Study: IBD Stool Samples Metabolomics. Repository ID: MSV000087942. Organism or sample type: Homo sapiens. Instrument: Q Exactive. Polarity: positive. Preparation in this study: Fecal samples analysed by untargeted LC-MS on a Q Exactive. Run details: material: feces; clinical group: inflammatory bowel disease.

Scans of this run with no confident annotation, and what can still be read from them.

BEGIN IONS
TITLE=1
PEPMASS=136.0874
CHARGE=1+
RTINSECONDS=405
54.034 14 C3H4N+ (C4H6N2 lost)
55.042 15
68.050 31 C4H6N+ (C3H4N2 lost)
69.045 10 C3H5N2+ (C4H5N lost)
83.061 8 C4H7N2+ (C3H3N lost)
91.054 29
93.045 16 C5H5N2+ (C2H5N lost)
93.070 16
94.053 13 C5H6N2+•
94.065 9 C6H8N+ (CH2N2 lost)
95.061 94 C5H7N2+ (C2H3N lost)
95.086 10
96.044 11
96.056 41 C4H6N3+ (C3H4 lost)
96.069 16
107.086 42
108.068 11 C6H8N2+•
109.076 37 C6H9N2+ (HCN lost)
110.072 10 C5H8N3+ (C2H2 lost)
111.056 85
134.072 11
136.087 100 precursor
END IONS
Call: Ion formula probably C7H10N3+.

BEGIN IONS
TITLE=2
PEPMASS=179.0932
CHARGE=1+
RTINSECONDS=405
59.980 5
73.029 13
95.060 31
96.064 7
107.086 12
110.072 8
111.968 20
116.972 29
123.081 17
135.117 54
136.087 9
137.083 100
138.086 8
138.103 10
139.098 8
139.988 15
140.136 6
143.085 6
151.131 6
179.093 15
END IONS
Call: Ion formula probably C8H11N4O+.

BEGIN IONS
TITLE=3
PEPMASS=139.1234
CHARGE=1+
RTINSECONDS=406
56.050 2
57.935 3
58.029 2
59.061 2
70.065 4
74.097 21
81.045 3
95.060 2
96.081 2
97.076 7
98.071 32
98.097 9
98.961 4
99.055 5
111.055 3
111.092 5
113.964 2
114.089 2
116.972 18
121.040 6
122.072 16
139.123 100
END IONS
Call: Ion formula probably C8H15N2+. The call may need more than this one scan.

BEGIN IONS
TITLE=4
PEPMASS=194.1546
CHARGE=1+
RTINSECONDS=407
58.066 8 C3H8N+
60.045 8 C2H6NO+
89.060 28
93.070 12 C7H9+
94.073 2
107.086 7 C8H11+ (C4H9NO lost)
109.101 3
111.092 2
120.052 2
124.087 8
133.086 6
135.044 15
135.117 100 C10H15+ (C2H5NO lost)
136.088 2
136.121 6
149.060 5
150.103 2
152.144 5 C10H18N+ (C2H2O lost)
153.114 3
154.123 5 C9H16NO+ (C3H4 lost)
194.155 33 precursor
END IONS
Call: Ion formula probably C12H20NO+.

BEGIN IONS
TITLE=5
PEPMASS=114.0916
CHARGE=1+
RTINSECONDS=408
54.034 5 C3H4N+ (C3H8O lost)
55.055 7 C4H7+ (C2H5NO lost)
56.050 17 C3H6N+ (C3H6O lost)
58.066 8 C3H8N+ (C3H4O lost)
59.037 8
59.061 5
60.045 5 C2H6NO+ (C4H6 lost)
68.050 5 C4H6N+ (C2H6O lost)
69.045 4
70.065 35 C4H8N+ (C2H4O lost)
72.081 59 C4H10N+ (C2H2O lost)
73.076 49
74.060 5 C3H8NO+ (C3H4 lost)
74.097 14
79.054 7 C6H7+ (H2O + NH3 lost)
83.061 27
86.084 5
95.060 8
96.081 39 C6H10N+ (H2O lost)
97.076 13
98.097 7
114.092 100 precursor
END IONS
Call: C6H12NO+; most likely C6H11NO as [M+H]+. No structure assigned.

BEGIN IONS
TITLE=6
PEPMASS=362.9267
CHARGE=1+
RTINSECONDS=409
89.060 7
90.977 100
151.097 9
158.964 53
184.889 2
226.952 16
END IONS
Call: Likely salt cluster ion: C5H5O10Na6+.

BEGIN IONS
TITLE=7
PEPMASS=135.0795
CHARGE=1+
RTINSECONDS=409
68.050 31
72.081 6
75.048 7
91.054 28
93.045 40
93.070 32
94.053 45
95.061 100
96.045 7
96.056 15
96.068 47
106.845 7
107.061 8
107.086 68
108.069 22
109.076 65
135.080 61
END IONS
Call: Mass differences fit HCN to 108.069, CO to 107.086, C2H2O to 93.070. By mass alone: 107.086 C8H11+, 107.061 C6H7N2+, 96.056 C4H6N3+, 95.061 C5H7N2+, 93.070 C7H9+, 93.045 C5H5N2+, 91.054 C7H7+, 72.081 C4H10N+, 68.050 C4H6N+. No confident formula. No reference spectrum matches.

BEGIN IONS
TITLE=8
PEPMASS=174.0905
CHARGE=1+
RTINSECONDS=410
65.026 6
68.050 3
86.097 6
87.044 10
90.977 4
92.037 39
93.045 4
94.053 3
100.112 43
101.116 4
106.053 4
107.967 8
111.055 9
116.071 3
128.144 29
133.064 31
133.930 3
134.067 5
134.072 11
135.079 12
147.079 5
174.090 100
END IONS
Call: Mass differences fit HCN to 147.079. By mass alone: 134.072 C7H8N3+, 100.112 C6H14N+, 86.097 C5H12N+, 68.050 C4H6N+. No confident formula. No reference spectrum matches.

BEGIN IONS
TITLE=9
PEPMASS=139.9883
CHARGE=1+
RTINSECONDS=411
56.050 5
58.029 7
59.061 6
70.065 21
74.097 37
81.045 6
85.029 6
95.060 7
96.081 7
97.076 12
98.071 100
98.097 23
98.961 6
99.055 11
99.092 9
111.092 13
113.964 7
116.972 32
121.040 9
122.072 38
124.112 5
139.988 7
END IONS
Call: Likely inorganic or metal-containing ion. This scan alone may not settle the call.

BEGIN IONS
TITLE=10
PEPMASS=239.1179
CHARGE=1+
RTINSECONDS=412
62.982 3
80.050 2 C5H6N+
83.086 2
89.060 10
90.977 34
100.112 4
118.065 7 C8H8N+
121.102 2
123.081 7 C8H11O+
130.066 2 C9H8N+
133.086 5
135.117 5
146.060 19 C9H8NO+ (C6H7N lost)
147.068 21 C9H9NO+•
148.072 3
160.076 5 C10H10NO+ (C5H5N lost)
195.123 4
198.092 7 C13H12NO+ (C2H3N lost)
198.222 2
211.123 5 C14H15N2+ (CO lost)
224.095 4 C14H12N2O+•
239.118 100 precursor
END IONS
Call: C15H15N2O+; most likely C15H14N2O as [M+H]+. No structure assigned. This scan alone may not settle the call.
Structure candidates for C15H14N2O [M+H]+, most likely first: 8% 1-methyl-3-(pyridin-4-ylmethyl)-3H-indol-2-one, CN1C(=O)C(Cc2ccncc2)c2ccccc21 | 3% 1-methyl-3-(pyridin-3-ylmethyl)-3H-indol-2-one, CN1C(=O)C(Cc2cccnc2)c2ccccc21 | 89% other

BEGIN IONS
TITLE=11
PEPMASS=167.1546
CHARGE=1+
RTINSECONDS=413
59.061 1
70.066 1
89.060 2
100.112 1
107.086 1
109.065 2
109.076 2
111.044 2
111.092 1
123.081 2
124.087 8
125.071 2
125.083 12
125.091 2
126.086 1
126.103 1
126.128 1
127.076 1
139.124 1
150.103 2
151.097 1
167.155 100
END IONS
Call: Ion formula probably C10H19N2+. The call may need more than this one scan.

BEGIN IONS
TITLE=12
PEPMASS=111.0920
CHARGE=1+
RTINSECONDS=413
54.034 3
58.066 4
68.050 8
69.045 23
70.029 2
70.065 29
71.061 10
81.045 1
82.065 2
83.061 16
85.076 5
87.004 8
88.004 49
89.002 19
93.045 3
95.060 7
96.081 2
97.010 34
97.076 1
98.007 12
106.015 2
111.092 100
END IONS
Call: The ion is C6H11N2+.

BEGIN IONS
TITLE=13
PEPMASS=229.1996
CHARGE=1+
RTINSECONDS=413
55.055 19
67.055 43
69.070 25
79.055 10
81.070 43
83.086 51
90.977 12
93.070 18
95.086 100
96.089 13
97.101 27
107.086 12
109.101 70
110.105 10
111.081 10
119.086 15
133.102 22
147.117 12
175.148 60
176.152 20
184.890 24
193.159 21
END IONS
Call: The ion is C13H26NO2+. The selected precursor is its M+1 isotope peak.

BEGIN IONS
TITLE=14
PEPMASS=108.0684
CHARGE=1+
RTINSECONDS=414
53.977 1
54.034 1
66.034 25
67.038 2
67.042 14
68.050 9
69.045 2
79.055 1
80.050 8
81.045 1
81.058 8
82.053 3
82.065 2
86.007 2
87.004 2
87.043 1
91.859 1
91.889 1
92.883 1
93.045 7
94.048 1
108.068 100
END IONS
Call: Mass differences fit HCN to 81.058. By mass alone: 93.045 C5H5N2+, 81.045 C4H5N2+, 80.050 C5H6N+, 69.045 C3H5N2+, 68.050 C4H6N+, 66.034 C4H4N+. No confident formula. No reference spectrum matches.

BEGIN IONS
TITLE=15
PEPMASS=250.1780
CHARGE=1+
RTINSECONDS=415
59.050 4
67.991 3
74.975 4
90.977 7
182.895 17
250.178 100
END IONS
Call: The ion is C13H25NNaO2+. Another ion of the same compound would help confirm this.

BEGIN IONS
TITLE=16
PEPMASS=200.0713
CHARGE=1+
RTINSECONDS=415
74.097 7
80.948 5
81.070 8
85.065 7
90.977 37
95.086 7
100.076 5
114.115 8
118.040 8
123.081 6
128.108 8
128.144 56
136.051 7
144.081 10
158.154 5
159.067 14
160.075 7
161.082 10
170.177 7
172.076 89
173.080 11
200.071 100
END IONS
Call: Mass differences fit CO to 172.076. By mass alone: 159.067 C8H7N4+, 144.081 C10H10N+, 123.081 C8H11O+. No confident formula. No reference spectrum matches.

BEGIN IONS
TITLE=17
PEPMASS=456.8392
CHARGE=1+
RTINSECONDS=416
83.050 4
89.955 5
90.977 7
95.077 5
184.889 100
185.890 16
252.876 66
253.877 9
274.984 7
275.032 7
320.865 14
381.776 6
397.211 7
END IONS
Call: Likely inorganic or metal-containing ion.

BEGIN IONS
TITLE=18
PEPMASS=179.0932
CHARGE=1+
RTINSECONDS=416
68.050 5 C4H6N+
95.061 17 C5H7N2+ (C3H4N2O lost)
97.076 5 C5H9N2+ (C3H2N2O lost)
110.071 6 C5H8N3+ (C3H3NO lost)
111.092 4 C6H11N2+ (C2N2O lost)
111.969 3
116.972 9
120.056 5 C6H6N3+ (C2H5NO lost)
121.101 4
123.081 10
135.117 18
136.088 6 C7H10N3+ (HNCO lost)
137.083 100 C6H9N4+ (C2H2O lost)
138.067 6 C6H8N3O+ (C2H3N lost)
138.086 7
138.091 4
138.103 7
139.098 9
139.988 5
161.082 6 C8H9N4+ (H2O lost)
162.103 5
179.093 19 precursor
END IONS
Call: Ion formula probably C8H11N4O+.

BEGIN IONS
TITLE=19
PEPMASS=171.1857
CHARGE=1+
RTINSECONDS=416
55.055 4
72.045 9
72.081 13 C4H10N+ (C6H13N lost)
74.060 3
83.086 3
86.097 8 C5H12N+ (C5H11N lost)
89.071 14
95.086 5
97.065 3
100.112 100 C6H14N+ (C4H9N lost)
101.116 5
109.101 3
111.080 3
111.092 4
113.096 3
113.107 2
116.071 3
126.128 3
128.144 15 C8H18N+ (C2H5N lost)
131.086 4
154.134 2
171.186 9 precursor
END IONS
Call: C10H23N2+; most likely C10H22N2 as [M+H]+. No structure assigned.

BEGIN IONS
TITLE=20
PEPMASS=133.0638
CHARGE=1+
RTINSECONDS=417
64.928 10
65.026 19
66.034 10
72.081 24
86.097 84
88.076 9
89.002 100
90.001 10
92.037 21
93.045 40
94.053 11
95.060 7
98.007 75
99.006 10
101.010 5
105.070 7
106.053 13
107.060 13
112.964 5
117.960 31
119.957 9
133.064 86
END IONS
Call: Mass differences fit HCN to 106.053. By mass alone: 105.070 C8H9+, 93.045 C5H5N2+, 86.097 C5H12N+, 72.081 C4H10N+, 66.034 C4H4N+. No confident formula. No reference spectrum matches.

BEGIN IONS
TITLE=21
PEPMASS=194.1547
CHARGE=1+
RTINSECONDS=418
58.066 6 C3H8N+
59.061 3
60.045 6 C2H6NO+
73.029 4
89.060 32
93.070 10 C7H9+
107.086 10 C8H11+ (C4H9NO lost)
109.102 3
110.071 4
124.087 9
133.086 11
135.044 13
135.117 100 C10H15+ (C2H5NO lost)
136.121 13
137.097 3
149.060 3
151.098 4
152.144 6 C10H18N+ (C2H2O lost)
153.114 5
154.123 3
179.092 3
194.155 40 precursor
END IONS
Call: Ion formula probably C12H20NO+. This scan alone may not settle the call.

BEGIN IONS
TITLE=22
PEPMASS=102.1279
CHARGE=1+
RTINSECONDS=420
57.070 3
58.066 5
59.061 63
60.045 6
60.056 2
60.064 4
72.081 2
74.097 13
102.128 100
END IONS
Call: The ion is C6H16N+.
